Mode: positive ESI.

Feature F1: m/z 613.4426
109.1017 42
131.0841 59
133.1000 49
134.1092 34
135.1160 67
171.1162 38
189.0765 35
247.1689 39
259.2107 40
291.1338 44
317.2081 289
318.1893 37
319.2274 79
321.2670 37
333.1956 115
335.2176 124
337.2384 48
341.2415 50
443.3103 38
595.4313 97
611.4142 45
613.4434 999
Best ion formula, uncertain: C36H62NaO6+. Eluted at 482 s.

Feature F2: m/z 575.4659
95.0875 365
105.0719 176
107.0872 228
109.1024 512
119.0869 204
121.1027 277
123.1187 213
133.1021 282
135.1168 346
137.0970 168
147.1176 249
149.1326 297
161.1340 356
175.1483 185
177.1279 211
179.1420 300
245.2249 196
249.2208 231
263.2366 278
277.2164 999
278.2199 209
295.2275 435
Best ion formula, uncertain: C36H63O5+. This scan alone may not settle the call. (p = 0.69). Eluted at 485 s.
Fragment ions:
- 295.2275: C18H31O3+
- 277.2164: C18H29O2+
- 263.2366: C18H31O+
- 249.2208: C17H29O+
- 177.1279: C12H17O+
- 175.1483: C13H19+
- 161.1340: C12H17+
- 149.1326: C11H17+
- 147.1176: C11H15+
- 137.0970: C9H13O+
- 135.1168: C10H15+
- 133.1021: C10H13+
- 121.1027: C9H13+
- 119.0869: C9H11+
- 109.1024: C8H13+

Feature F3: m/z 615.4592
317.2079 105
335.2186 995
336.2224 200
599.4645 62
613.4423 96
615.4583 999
Best ion formula, uncertain: C36H64NaO6+. (p = 0.56). Eluted at 485 s.
Fragment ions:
- 615.4583: C36H64NaO6+ (precursor)
- 335.2186: C18H32NaO4+
- 317.2079: C18H30NaO3+

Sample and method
Source given for the study: Trachymyrmex septentrionalis
Acquired on: maXis
Run details: extract: dichloromethane:methanol 2:1; material: corn flour; method: C18 reversed phase, ESI positive, maXis Q-TOF
Project: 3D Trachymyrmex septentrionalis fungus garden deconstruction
